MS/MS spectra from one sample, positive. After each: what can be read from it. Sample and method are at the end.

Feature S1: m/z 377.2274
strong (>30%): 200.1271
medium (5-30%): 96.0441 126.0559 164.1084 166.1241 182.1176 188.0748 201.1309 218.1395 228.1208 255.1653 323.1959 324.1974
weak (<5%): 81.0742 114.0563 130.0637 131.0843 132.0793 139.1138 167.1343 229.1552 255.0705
Mass differences fit 3 H2O to 323.1959. Low-mass fragments fit 96.0441 C5H6NO+. No formula scored well. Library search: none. It comes off at 3.4 min.

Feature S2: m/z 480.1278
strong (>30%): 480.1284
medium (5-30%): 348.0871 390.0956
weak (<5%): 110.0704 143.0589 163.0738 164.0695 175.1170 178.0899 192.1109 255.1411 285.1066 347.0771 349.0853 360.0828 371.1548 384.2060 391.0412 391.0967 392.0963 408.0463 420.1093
Ion C25H22NO9+, likely [M+H]+ of C25H21NO9; structure open. Confidence 0.81. It comes off at 3.5 min.
Annotated peaks: 347.0771 C17H15O8+ (C8H7NO lost); 348.0871 C20H14NO5+ (C5H8O4 lost); 349.0853 C24H13O3+ (CH9NO6 lost); 390.0956 C22H16NO6+ (C3H6O3 lost); 392.0963 C18H18NO9+ (C7H4 lost); 480.1284 C25H22NO9+ (precursor)
Ranked candidates for C25H21NO9 [M+H]+: O=C1OC2(c3ccc(O)cc3Oc3cc(O)ccc32)c2ccc(NC3OCC(O)C(O)C3O)cc21 (in silico) (0.10); O=C1OC2(c3ccc(O)cc3Oc3cc(O)ccc32)c2cc(NC3OCC(O)C(O)C3O)ccc21 (in silico) (0.09); none of these (0.81)

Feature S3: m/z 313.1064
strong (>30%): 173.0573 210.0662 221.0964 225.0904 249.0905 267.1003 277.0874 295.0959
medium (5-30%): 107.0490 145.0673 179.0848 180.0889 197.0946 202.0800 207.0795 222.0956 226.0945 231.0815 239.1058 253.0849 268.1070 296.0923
Ion C18H17O5+, likely [M+H]+ of C18H16O5; structure open. Confidence 0.89. It comes off at 3.6 min.
Annotated peaks: 107.0490 C7H7O+; 179.0848 C14H11+ (C4H6O5 lost); 207.0795 C15H11O+ (C3H6O4 lost); 221.0964 C16H13O+ (C2H4O4 lost); 225.0904 C15H13O2+ (C3H4O3 lost); 239.1058 C16H15O2+ (C2H2O3 lost); 249.0905 C17H13O2+ (CH2O2 + H2O lost); 253.0849 C16H13O3+ (C2H4O2 lost); 295.0959 C18H15O4+ (H2O lost)

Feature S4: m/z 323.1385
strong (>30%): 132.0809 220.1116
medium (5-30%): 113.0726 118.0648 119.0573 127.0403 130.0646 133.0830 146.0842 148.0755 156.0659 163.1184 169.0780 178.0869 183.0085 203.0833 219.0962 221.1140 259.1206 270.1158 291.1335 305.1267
Ion C19H19N2O3+, likely [M+H]+ of C19H18N2O3; structure open. Confidence 0.81. It comes off at 3.7 min.
Annotated peaks: 118.0648 C8H8N+; 130.0646 C9H8N+ (C10H11NO3 lost); 132.0809 C9H10N+ (C10H9NO3 lost); 148.0755 C9H10NO+ (C10H9NO2 lost); 156.0659 C7H10NO3+ (C12H9N lost); 178.0869 C10H12NO2+ (C9H7NO lost); 220.1116 C16H14N+ (C3H5NO3 lost); 259.1206 C15H17NO3+•

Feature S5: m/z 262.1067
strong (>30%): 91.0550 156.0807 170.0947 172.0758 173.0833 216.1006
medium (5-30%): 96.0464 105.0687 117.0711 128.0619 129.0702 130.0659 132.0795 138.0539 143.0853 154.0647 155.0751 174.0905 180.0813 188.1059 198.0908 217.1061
Ion formula C14H16NO4+; adduct and structure open. This scan alone may not settle the call. Confidence 0.97. It comes off at 3.7 min.
Annotated peaks: 91.0550 C7H7+ (C7H9NO4 lost); 129.0702 C10H9+ (C4H7NO4 lost); 130.0659 C9H8N+ (C5H8O4 lost); 138.0539 C7H8NO2+ (C7H8O2 lost); 143.0853 C11H11+ (C3H5NO4 lost); 154.0647 C11H8N+ (C3H8O4 lost); 156.0807 C11H10N+ (C3H6O4 lost); 172.0758 C11H10NO+ (C3H6O3 lost); 173.0833 C11H11NO+•; 174.0905 C11H12NO+ (C3H4O3 lost); 180.0813 C13H10N+ (CH6O4 lost); 188.1059 C12H14NO+ (C2H2O3 lost); 198.0908 C13H12NO+ (CH2O2 + H2O lost)

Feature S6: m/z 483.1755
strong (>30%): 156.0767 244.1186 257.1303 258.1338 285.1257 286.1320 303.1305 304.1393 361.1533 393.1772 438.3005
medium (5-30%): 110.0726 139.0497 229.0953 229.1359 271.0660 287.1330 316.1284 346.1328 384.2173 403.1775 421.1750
Low-mass fragments fit 156.0767 C6H10N3O2+, 139.0497 C6H7N2O2+. No formula scored well. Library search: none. It comes off at 3.7 min.

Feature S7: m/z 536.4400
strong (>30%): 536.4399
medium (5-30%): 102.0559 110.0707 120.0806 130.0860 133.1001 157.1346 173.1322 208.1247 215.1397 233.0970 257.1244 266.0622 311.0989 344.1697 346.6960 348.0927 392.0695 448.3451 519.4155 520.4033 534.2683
Ion formula probably C31H58N3O4+. This scan alone may not settle the call. It comes off at 3.7 min.

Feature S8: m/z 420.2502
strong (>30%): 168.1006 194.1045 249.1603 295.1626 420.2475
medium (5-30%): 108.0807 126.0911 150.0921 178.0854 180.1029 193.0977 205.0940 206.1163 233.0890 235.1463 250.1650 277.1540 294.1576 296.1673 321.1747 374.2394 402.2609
Ion formula probably C22H34N3O5+. Confidence 0.75. It comes off at 3.7 min.
Annotated peaks: 108.0807 C7H10N+; 126.0911 C7H12NO+; 150.0921 C9H12NO+; 178.0854 C10H12NO2+; 193.0977 C10H13N2O2+; 194.1045 C10H14N2O2+•; 249.1603 C14H21N2O2+ (C8H13NO3 lost); 277.1540 C15H21N2O3+ (C7H13NO2 lost); 294.1576 C15H22N2O4+•; 420.2475 C22H34N3O5+ (precursor)

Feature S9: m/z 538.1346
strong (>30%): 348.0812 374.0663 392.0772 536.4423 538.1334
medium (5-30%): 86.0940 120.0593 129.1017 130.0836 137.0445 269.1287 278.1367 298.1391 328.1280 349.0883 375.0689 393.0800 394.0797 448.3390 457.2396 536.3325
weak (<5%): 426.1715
Mass differences fit C6H10O4 to 392.0772. Low-mass fragments fit 129.1017 C6H13N2O+. No formula scored well. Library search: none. It comes off at 3.8 min.

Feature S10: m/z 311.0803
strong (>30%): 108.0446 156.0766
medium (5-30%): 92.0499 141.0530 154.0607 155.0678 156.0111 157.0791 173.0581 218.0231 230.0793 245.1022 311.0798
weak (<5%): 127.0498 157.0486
[M+H]+ of C12H14N4O4S, probably Sulfadimethoxine, COc1cc(NS(=O)(=O)c2ccc(N)cc2)nc(OC)n1. Confidence 0.78. It comes off at 3.8 min.
Annotated peaks: 92.0499 C6H6N+ (piece *c1ccc(N)cc1); 108.0446 C6H6NO+; 154.0607 C6H8N3O2+ (piece *Nc1cc(OC)nc(OC)n1); 156.0111 C6H6NO2S+ (piece *S(=O)(=O)c1ccc(N)cc1); 156.0766 C6H10N3O2+ (piece *Nc1cc(OC)nc(OC)n1); 173.0581 C9H7N3O+•; 218.0231 C6H8N3O4S+ (piece *S(=O)(=O)Nc1cc(OC)nc(OC)n1); 245.1022 C12H13N4O2+ (H2O2S lost); 311.0798 C12H15N4O4S+ (precursor)
Ranked candidates for C12H14N4O4S [M+H]+: Sulfadimethoxine, COc1cc(NS(=O)(=O)c2ccc(N)cc2)nc(OC)n1 (0.78); sulphamoprine, COc1cc(OC)nc(NS(=O)(=O)c2ccc(N)cc2)n1 (0.09); Sulfadoxine, COc1ncnc(NS(=O)(=O)c2ccc(N)cc2)c1OC (0.05); none of these (0.08)

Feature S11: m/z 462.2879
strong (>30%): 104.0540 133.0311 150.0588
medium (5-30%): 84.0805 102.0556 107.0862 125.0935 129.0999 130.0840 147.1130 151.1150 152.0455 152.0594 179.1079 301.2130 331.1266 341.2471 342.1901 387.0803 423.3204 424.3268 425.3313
Ion formula probably C23H44NO6S+. This scan alone may not settle the call. Confidence 0.78. It comes off at 3.8 min.
Annotated peaks: 84.0805 C5H10N+; 102.0556 C4H8NO2+; 107.0862 C8H11+; 133.0311 C5H9O2S+; 150.0588 C5H12NO2S+; 342.1901 C17H28NO6+ (C6H16S lost)

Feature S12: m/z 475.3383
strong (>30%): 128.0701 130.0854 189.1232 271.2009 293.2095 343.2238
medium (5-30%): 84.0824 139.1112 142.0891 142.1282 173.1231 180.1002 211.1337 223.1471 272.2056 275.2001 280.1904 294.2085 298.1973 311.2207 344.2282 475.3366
Low-mass fragments fit 139.1112 C9H15O+, 128.0701 C6H10NO2+. No formula scored well. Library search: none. It comes off at 3.9 min.

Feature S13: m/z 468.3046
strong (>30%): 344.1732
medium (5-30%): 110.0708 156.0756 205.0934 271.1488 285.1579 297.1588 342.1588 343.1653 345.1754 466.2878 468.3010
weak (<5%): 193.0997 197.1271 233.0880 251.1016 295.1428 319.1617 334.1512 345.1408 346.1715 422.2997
Ion formula probably C24H42N3O6+. This scan alone may not settle the call. Some main peaks are unassigned, so the spectrum may be mixed. It comes off at 3.9 min.

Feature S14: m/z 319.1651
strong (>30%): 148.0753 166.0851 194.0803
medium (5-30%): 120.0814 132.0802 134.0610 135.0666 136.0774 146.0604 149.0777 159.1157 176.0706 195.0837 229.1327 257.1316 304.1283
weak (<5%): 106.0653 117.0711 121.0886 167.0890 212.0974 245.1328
Ion C17H23N2O4+, likely [M+H]+ of C17H22N2O4; structure open. Confidence 0.84. It comes off at 3.9 min.
Annotated peaks: 106.0653 C7H8N+; 120.0814 C8H10N+ (C9H13NO4 lost); 132.0802 C9H10N+ (C8H13NO4 lost); 146.0604 C9H8NO+ (C8H15NO3 lost); 148.0753 C9H10NO+ (C8H13NO3 lost); 159.1157 C12H15+ (C5H8N2O4 lost); 176.0706 C10H10NO2+ (C7H13NO2 lost); 194.0803 C10H12NO3+ (C7H11NO lost); 229.1327 C14H17N2O+ (C3H6O3 lost)

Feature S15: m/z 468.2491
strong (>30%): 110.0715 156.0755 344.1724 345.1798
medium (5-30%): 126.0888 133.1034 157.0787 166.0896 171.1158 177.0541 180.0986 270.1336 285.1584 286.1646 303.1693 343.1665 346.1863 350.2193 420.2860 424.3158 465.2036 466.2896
Ion formula probably C26H34N3O5+. May be an in-source fragment. Confidence 0.88. It comes off at 3.9 min.
Annotated peaks: 110.0715 C5H8N3+; 171.1158 C13H15+; 177.0541 C10H9O3+; 180.0986 C5H14N3O4+; 270.1336 C13H20NO5+ (C13H14N2 lost); 303.1693 C17H23N2O3+ (C9H11NO2 lost); 344.1724 C19H24N2O4+•; 345.1798 C19H25N2O4+ (C7H9NO lost); 350.2193 C19H30N2O4+•

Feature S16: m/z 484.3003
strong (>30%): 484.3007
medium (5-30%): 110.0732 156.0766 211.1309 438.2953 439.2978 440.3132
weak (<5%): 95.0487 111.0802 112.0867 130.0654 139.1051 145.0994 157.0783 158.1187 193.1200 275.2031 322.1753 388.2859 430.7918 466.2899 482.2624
Ion formula probably C24H42N3O7+. Confidence 0.66. It comes off at 3.9 min.
Annotated peaks: 95.0487 C6H7O+; 111.0802 C7H11O+; 112.0867 C5H10N3+; 130.0654 C9H8N+; 156.0766 C6H10N3O2+; 193.1200 C10H15N3O+•; 211.1309 C10H17N3O2+•; 322.1753 C16H24N3O4+ (C8H18O3 lost); 438.2953 C23H40N3O5+ (CH2O2 lost); 466.2899 C24H40N3O6+ (H2O lost); 484.3007 C24H42N3O7+ (precursor)

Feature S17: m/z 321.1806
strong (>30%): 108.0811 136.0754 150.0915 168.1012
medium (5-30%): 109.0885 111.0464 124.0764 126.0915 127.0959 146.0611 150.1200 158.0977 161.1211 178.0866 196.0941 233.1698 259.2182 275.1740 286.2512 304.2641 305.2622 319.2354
Ion C17H25N2O4+, likely [M+H]+ of C17H24N2O4; structure open. Confidence 0.85. It comes off at 3.9 min.
Annotated peaks: 108.0811 C7H10N+; 124.0764 C7H10NO+ (C10H15NO3 lost); 126.0915 C7H12NO+ (C10H13NO3 lost); 136.0754 C8H10NO+ (C9H15NO3 lost); 150.0915 C9H12NO+ (C8H13NO3 lost); 168.1012 C9H14NO2+ (C8H11NO2 lost); 178.0866 C10H12NO2+ (C7H13NO2 lost)

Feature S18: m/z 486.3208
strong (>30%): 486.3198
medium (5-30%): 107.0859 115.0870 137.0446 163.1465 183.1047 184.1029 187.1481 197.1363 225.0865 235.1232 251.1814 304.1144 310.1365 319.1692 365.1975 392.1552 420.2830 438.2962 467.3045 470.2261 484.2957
Ion formula probably C29H44NO5+. It comes off at 4.0 min.

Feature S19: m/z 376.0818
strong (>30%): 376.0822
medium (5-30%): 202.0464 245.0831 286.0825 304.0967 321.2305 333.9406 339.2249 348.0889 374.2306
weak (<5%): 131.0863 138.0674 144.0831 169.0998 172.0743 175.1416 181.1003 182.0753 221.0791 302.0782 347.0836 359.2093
Ion formula probably C21H14NO6+. This scan alone may not settle the call. It comes off at 4.0 min.

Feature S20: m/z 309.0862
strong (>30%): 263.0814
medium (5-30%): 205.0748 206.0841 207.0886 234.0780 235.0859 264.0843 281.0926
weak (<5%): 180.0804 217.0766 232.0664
[M+H]+ of C17H12N2O4, probably Flazin, O=C(O)c1cc2c([nH]c3ccccc32)c(-c2ccc(CO)o2)n1. Class: Harmala alkaloids. Confidence 0.81. It comes off at 4.1 min.
Annotated peaks: 180.0804 C13H10N+ (C4H3NO4 lost); 206.0841 C14H10N2+•; 217.0766 C15H9N2+ (C2H4O4 lost); 235.0859 C15H11N2O+ (C2H2O3 lost); 263.0814 C16H11N2O2+ (CH2O2 lost); 281.0926 C16H13N2O3+ (CO lost)
Ranked candidates for C17H12N2O4 [M+H]+: Flazin, O=C(O)c1cc2c([nH]c3ccccc32)c(-c2ccc(CO)o2)n1 (0.81); none of these (0.19)

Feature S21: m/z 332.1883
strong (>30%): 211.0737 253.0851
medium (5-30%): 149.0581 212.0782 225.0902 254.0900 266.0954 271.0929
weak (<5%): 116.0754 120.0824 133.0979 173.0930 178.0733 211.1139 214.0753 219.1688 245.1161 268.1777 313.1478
Ion formula probably C16H30NO4S+. This scan alone may not settle the call. Some main peaks are unassigned, so the spectrum may be mixed. It comes off at 4.1 min.

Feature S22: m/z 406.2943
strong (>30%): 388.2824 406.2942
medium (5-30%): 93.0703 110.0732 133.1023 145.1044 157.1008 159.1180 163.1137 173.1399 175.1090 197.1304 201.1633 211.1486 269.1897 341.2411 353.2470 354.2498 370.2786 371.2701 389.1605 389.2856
Ion formula C24H40NO4+; adduct and structure open. This scan alone may not settle the call. It comes off at 4.1 min.

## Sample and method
Organism or sample type: Mus musculus
Mass spectrometer: impact
Study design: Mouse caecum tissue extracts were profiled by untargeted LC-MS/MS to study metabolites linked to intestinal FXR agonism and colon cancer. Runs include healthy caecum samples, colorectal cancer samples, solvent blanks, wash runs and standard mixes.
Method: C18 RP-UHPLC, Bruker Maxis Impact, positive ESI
Extract: methanol-water (1:1)
Material: caecum tissue
Health: healthy
Study: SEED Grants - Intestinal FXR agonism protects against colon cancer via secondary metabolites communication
Keywords: SEED Grants, Mouse, GNPS, Metabolomics
